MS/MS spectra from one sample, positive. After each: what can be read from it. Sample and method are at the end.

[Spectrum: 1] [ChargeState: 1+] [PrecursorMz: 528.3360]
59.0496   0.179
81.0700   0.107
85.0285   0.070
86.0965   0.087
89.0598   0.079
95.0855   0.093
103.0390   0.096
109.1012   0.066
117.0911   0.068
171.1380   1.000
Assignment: Tentative composition C24H50NO11+. This ion alone may not settle the call. Confidence 0.71. RT 317 s.
Assigned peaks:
- m/z 59.0496 C3H7O+
- m/z 81.0700 C6H9+
- m/z 85.0285 C4H5O2+
- m/z 89.0598 C4H9O2+
- m/z 95.0855 C7H11+
- m/z 103.0390 C4H7O3+
- m/z 109.1012 C8H13+
- m/z 117.0911 C6H13O2+
- m/z 171.1380 C10H19O2+

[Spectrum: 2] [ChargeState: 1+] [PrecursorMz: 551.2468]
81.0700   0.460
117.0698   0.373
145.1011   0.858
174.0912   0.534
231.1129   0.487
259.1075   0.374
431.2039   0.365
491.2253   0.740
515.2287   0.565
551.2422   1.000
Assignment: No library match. Candidate ion formulas, none certain: C27H36N4NaO7+ (100% of fragment height). Precursor loses C2H4O2 to 491.2253. By mass alone: 145.1011 C11H13+, 117.0698 C9H9+, 81.0700 C6H9+. RT 317 s.

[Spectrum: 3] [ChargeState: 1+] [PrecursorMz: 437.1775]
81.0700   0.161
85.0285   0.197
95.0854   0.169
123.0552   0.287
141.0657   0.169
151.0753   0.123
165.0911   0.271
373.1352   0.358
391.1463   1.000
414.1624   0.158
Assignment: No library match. No formula scored well. By mass alone: 141.0657 C6H9N2O2+, 123.0552 C6H7N2O+, 95.0854 C7H11+, 85.0285 C4H5O2+, 81.0700 C6H9+. RT 318 s.

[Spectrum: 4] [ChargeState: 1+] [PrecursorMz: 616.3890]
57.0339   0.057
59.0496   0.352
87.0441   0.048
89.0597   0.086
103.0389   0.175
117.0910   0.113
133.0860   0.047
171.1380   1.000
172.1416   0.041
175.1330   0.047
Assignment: Likely CCCCCCCC(=O)OCCOCCOCCOCCOCCOCCOCCOCCOCCOCC(=O)O (C28H54O13, [M+NH4]+). Confidence 0.74. RT 318 s.
Possible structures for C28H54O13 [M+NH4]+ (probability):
- CCCCCCCC(=O)OCCOCCOCCOCCOCCOCCOCCOCCOCCOCC(=O)O, p=74%
- CCCCC(CC)C(=O)OCCOCCOCCOCCOCCOCCOCCOCCOCCOCC(=O)O, p=4%
- not listed, p=22%
Assigned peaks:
- m/z 57.0339 C3H5O+
- m/z 59.0496 C3H7O+
- m/z 87.0441 C4H7O2+
- m/z 89.0597 C4H9O2+
- m/z 103.0389 C4H7O3+
- m/z 117.0910 C6H13O2+
- m/z 171.1380 C10H19O2+
- m/z 175.1330 C9H19O3+

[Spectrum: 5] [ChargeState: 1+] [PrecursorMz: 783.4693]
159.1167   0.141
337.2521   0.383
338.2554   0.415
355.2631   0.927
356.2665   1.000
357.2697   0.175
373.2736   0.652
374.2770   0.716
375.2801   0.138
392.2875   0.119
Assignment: Tentative composition C36H72NaO16+. This ion alone may not settle the call. RT 319 s.

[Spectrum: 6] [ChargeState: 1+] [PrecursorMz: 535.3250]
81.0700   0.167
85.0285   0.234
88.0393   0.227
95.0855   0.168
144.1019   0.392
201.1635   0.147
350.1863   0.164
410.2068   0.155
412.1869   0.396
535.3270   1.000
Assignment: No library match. No formula scored well. By mass alone: 144.1019 C7H14NO2+, 95.0855 C7H11+, 88.0393 C3H6NO2+, 85.0285 C4H5O2+, 81.0700 C6H9+. RT 319 s.

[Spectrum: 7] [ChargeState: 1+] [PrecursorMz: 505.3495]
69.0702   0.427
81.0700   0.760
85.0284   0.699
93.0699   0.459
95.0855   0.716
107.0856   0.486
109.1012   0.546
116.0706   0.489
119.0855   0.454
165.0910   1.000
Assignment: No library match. No formula scored well. By mass alone: 119.0855 C9H11+, 116.0706 C5H10NO2+, 109.1012 C8H13+, 107.0856 C8H11+, 95.0855 C7H11+, 93.0699 C7H9+, 85.0284 C4H5O2+, 81.0700 C6H9+, 69.0702 C5H9+. RT 319 s.

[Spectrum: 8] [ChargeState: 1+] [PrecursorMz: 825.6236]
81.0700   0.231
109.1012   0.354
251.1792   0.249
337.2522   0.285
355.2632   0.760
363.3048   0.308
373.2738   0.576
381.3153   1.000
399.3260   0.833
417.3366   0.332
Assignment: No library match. No formula scored well. By mass alone: 109.1012 C8H13+, 81.0700 C6H9+. RT 320 s.

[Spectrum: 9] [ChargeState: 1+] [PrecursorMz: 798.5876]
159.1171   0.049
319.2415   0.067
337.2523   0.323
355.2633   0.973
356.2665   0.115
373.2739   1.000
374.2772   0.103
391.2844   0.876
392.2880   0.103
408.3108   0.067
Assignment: Tentative composition C48H80NO8+. This ion alone may not settle the call. Confidence 0.81. RT 321 s.
Assigned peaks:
- m/z 159.1171 C12H15+
- m/z 319.2415 C24H31+
- m/z 337.2523 C24H33O+
- m/z 355.2633 C24H35O2+
- m/z 373.2739 C24H37O3+
- m/z 391.2844 C24H39O4+
- m/z 408.3108 C24H42NO4+

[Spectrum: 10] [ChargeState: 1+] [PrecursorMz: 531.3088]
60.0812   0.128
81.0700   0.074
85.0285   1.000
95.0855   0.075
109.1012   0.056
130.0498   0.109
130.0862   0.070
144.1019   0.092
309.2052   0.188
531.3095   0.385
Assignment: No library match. Candidate ion formulas, none certain: C26H47N2O7S+ (100% of fragment height). If C26H47N2O7S+: fragment formulas: 309.2052 C18H29O4+, 144.1019 C7H14NO2+, 130.0862 C6H12NO2+, 130.0498 C5H8NO3+, 109.1012 C8H13+, 95.0855 C7H11+, 85.0285 C4H5O2+, 81.0700 C6H9+, 60.0812 C3H10N+. RT 321 s.

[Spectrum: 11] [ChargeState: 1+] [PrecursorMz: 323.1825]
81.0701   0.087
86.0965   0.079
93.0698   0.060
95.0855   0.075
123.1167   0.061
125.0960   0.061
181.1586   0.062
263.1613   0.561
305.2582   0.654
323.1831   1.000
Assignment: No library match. No formula scored well. Precursor loses C2H4O2 to 263.1613. By mass alone: 125.0960 C8H13O+, 123.1167 C9H15+, 95.0855 C7H11+, 93.0698 C7H9+, 86.0965 C5H12N+, 81.0701 C6H9+. RT 321 s.

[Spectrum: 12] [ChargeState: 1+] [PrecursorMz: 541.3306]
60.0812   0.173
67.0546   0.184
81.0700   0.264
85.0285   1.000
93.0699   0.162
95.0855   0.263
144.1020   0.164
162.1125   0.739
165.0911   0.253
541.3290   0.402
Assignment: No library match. Candidate ion formulas, none certain: C28H49N2O6S+ (97% of fragment height). By mass alone: 162.1125 C7H16NO3+, 144.1020 C7H14NO2+, 95.0855 C7H11+, 93.0699 C7H9+, 85.0285 C4H5O2+, 81.0700 C6H9+, 67.0546 C5H7+, 60.0812 C3H10N+. RT 322 s.

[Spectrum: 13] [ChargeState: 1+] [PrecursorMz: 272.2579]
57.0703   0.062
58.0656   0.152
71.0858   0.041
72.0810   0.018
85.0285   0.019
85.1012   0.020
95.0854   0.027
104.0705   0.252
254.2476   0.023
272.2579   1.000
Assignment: Likely 2-(Dodecyldimethylammonio)acetate, CCCCCCCCCCCC[N+](C)(C)CC(=O)[O-] or a close isomer (C16H33NO2, [M+H]+). Confidence 0.81. RT 322 s.
Possible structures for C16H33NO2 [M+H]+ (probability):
- 2-(Dodecyldimethylammonio)acetate, CCCCCCCCCCCC[N+](C)(C)CC(=O)[O-], p=81%
- not listed, p=19%
Assigned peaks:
- m/z 57.0703 C4H9+
- m/z 58.0656 C3H8N+
- m/z 71.0858 C5H11+
- m/z 72.0810 C4H10N+
- m/z 85.0285 C4H5O2+ loss of C12H29N
- m/z 85.1012 C6H13+ loss of C10H21NO2
- m/z 95.0854 C7H11+ loss of C9H23NO2
- m/z 104.0705 C4H10NO2+ loss of C12H24
- m/z 254.2476 C16H32NO+ loss of H2O
- m/z 272.2579 C16H34NO2+ precursor

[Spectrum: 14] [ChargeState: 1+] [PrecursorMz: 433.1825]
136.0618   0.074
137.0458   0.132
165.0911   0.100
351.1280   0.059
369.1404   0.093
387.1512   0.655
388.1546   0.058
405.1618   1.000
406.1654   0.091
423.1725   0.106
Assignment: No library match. No formula scored well. By mass alone: 137.0458 C5H5N4O+, 136.0618 C5H6N5+. RT 322 s.

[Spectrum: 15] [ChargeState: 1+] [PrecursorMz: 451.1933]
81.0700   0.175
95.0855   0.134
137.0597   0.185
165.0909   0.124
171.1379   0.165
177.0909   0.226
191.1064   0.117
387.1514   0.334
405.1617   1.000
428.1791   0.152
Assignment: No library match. No formula scored well. By mass alone: 171.1379 C10H19O2+, 95.0855 C7H11+, 81.0700 C6H9+. RT 322 s.

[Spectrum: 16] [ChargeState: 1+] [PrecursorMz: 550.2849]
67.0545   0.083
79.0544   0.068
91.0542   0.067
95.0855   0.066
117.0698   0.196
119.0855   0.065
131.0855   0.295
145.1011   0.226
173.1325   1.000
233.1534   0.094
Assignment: Likely formula C25H40O12 ([M+NH4]+, ion C25H44NO12+). Confidence 0.79. RT 322 s.
Assigned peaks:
- m/z 67.0545 C5H7+
- m/z 79.0544 C6H7+
- m/z 91.0542 C7H7+
- m/z 95.0855 C7H11+
- m/z 117.0698 C9H9+
- m/z 119.0855 C9H11+
- m/z 131.0855 C10H11+
- m/z 145.1011 C11H13+
- m/z 173.1325 C13H17+
- m/z 233.1534 C15H21O2+

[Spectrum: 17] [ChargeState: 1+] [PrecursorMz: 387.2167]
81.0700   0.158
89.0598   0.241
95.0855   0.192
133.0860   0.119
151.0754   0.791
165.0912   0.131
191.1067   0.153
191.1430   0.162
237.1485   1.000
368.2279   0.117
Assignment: Tentative composition C23H31O5+. Confidence 0.80. RT 323 s.
Assigned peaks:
- m/z 81.0700 C6H9+
- m/z 95.0855 C7H11+
- m/z 151.0754 C9H11O2+
- m/z 165.0912 C10H13O2+
- m/z 191.1067 C12H15O2+ loss of C11H16O3
- m/z 191.1430 C13H19O+ loss of C10H12O4
- m/z 237.1485 C14H21O3+ loss of C9H10O2

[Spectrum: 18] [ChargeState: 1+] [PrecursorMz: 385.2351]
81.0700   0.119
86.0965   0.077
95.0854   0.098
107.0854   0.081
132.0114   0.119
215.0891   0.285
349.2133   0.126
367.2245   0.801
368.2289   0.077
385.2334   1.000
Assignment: Tentative composition C22H34NaO4+. Confidence 0.80. RT 323 s.
Assigned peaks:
- m/z 81.0700 C6H9+
- m/z 95.0854 C7H11+
- m/z 107.0854 C8H11+
- m/z 367.2245 C22H32NaO3+ loss of H2O
- m/z 385.2334 C22H34NaO4+ precursor

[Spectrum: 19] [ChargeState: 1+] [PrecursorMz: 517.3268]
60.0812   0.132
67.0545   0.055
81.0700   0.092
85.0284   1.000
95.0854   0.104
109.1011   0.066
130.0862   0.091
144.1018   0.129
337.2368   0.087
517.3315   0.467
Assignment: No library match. Candidate ion formulas, none certain: C29H45N2O6+ (100% of fragment height). If C29H45N2O6+: assigned ions: 337.2368 C20H33O4+, 144.1018 C7H14NO2+, 130.0862 C6H12NO2+, 109.1011 C8H13+, 95.0854 C7H11+, 85.0284 C4H5O2+, 81.0700 C6H9+, 67.0545 C5H7+, 60.0812 C3H10N+. RT 323 s.

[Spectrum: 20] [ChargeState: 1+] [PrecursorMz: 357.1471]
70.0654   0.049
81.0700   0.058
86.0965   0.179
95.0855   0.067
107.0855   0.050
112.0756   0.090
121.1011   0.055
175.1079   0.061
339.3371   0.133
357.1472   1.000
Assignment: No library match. No formula scored well. By mass alone: 121.1011 C9H13+, 112.0756 C6H10NO+, 107.0855 C8H11+, 95.0855 C7H11+, 86.0965 C5H12N+, 81.0700 C6H9+, 70.0654 C4H8N+. RT 325 s.

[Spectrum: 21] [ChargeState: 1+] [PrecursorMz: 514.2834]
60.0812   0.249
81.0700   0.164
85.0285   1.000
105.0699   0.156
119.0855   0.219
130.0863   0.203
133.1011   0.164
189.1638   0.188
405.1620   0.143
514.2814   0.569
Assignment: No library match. Candidate ion formulas, none certain: C26H44NO7S+ (95% of fragment height). By mass alone: 130.0863 C6H12NO2+, 119.0855 C9H11+, 105.0699 C8H9+, 85.0285 C4H5O2+, 81.0700 C6H9+, 60.0812 C3H10N+. RT 325 s.

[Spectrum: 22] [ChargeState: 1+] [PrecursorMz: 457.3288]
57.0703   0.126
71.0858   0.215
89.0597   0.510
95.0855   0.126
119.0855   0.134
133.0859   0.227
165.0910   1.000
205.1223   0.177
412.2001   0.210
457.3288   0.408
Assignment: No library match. No formula scored well. By mass alone: 119.0855 C9H11+, 95.0855 C7H11+, 89.0597 C4H9O2+, 71.0858 C5H11+, 57.0703 C4H9+. RT 327 s.

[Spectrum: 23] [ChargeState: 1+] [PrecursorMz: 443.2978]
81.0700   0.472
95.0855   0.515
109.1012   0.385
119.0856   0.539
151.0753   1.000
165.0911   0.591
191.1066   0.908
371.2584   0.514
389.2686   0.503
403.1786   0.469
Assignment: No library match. No formula scored well. By mass alone: 119.0856 C9H11+, 109.1012 C8H13+, 95.0855 C7H11+, 81.0700 C6H9+. RT 327 s.

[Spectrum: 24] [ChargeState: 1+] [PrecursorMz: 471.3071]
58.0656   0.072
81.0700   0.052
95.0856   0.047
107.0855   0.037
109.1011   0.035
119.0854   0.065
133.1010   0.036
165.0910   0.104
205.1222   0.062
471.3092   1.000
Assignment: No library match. Candidate ion formulas, none certain: C24H43N2O7+ (100% of fragment height). By mass alone: 119.0854 C9H11+, 109.1011 C8H13+, 107.0855 C8H11+, 95.0856 C7H11+, 81.0700 C6H9+, 58.0656 C3H8N+. RT 328 s.

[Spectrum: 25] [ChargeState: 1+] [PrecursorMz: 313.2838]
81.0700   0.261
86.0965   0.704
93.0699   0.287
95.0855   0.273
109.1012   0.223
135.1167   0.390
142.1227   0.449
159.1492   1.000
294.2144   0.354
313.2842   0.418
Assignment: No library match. Candidate ion formulas, none certain: C18H37N2O2+ (77% of fragment height). Top candidate: [M+H]+ of C18H36N2O2. If C18H37N2O2+: main product ions: 159.1492 C8H19N2O+, 142.1227 C8H16NO+, 135.1167 C10H15+, 109.1012 C8H13+, 95.0855 C7H11+, 93.0699 C7H9+, 86.0965 C5H12N+, 81.0700 C6H9+. RT 328 s.

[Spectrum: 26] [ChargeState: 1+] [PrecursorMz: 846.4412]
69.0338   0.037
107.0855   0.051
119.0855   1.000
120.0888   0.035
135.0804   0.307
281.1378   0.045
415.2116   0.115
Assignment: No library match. No formula scored well. By mass alone: 135.0804 C9H11O+, 119.0855 C9H11+, 107.0855 C8H11+. RT 330 s.

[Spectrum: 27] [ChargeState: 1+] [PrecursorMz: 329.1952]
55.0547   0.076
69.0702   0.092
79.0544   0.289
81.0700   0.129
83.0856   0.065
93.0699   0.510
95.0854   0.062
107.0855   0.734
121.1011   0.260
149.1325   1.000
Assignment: Likely formula C17H28O6 ([M+H]+, ion C17H29O6+). Class: Carboxylic acids and derivatives. Confidence 0.87. RT 330 s.
Assigned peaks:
- m/z 55.0547 C4H7+
- m/z 69.0702 C5H9+
- m/z 79.0544 C6H7+
- m/z 81.0700 C6H9+
- m/z 83.0856 C6H11+
- m/z 93.0699 C7H9+
- m/z 95.0854 C7H11+
- m/z 107.0855 C8H11+
- m/z 121.1011 C9H13+
- m/z 149.1325 C11H17+ loss of C6H12O6

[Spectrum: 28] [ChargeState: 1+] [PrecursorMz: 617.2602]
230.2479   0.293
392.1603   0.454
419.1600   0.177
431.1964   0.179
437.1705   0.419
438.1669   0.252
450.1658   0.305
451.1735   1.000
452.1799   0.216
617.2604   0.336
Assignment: Tentative composition C33H37N4O8+. The call may need more than this one scan. Confidence 0.64. RT 331 s.
Assigned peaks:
- m/z 392.1603 C22H22N3O4+
- m/z 419.1600 C24H23N2O5+ loss of C9H14N2O3
- m/z 431.1964 C26H27N2O4+ loss of C7H10N2O4
- m/z 437.1705 C24H25N2O6+ loss of C9H12N2O2
- m/z 438.1669 C23H24N3O6+ loss of C10H13NO2
- m/z 450.1658 C24H24N3O6+ loss of C9H13NO2
- m/z 452.1799 C24H26N3O6+ loss of C9H11NO2
- m/z 617.2604 C33H37N4O8+ precursor

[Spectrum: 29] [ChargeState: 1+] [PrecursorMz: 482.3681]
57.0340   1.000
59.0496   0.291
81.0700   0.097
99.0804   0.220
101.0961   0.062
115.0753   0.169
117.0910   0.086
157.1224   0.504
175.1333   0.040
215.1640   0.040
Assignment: Likely formula C24H48O8 ([M+NH4]+, ion C24H52NO8+). Confidence 0.88. RT 332 s.
Possible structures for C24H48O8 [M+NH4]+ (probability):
- C=CCOCC(C)OCC(C)OCC(C)OCC(C)OCC(C)OCC(C)OCC(C)O (in silico), p=10%
- 1,5,9,13,17,21,25,29-octaoxacyclodotriacontane, C1COCCCOCCCOCCCOCCCOCCCOCCCOCCCOC1, p=8%
- not listed, p=82%
Assigned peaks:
- m/z 57.0340 C3H5O+
- m/z 59.0496 C3H7O+
- m/z 81.0700 C6H9+
- m/z 99.0804 C6H11O+
- m/z 101.0961 C6H13O+
- m/z 115.0753 C6H11O2+
- m/z 117.0910 C6H13O2+
- m/z 157.1224 C9H17O2+
- m/z 215.1640 C12H23O3+

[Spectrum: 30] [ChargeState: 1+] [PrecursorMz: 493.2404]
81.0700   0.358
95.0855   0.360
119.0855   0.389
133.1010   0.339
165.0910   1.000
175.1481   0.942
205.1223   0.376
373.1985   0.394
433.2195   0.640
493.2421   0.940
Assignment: Likely formula C24H38O9 ([M+Na]+, ion C24H38NaO9+). Confidence 0.86. RT 332 s.
Assigned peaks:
- m/z 81.0700 C6H9+
- m/z 95.0855 C7H11+
- m/z 119.0855 C9H11+
- m/z 165.0910 C10H13O2+
- m/z 175.1481 C13H19+
- m/z 205.1223 C13H17O2+
- m/z 373.1985 C20H30NaO5+ loss of C4H8O4
- m/z 433.2195 C22H34NaO7+ loss of C2H4O2
- m/z 493.2421 C24H38NaO9+ precursor

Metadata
Sample origin: Homo sapiens
Mass spectrometer: Q Exactive
Study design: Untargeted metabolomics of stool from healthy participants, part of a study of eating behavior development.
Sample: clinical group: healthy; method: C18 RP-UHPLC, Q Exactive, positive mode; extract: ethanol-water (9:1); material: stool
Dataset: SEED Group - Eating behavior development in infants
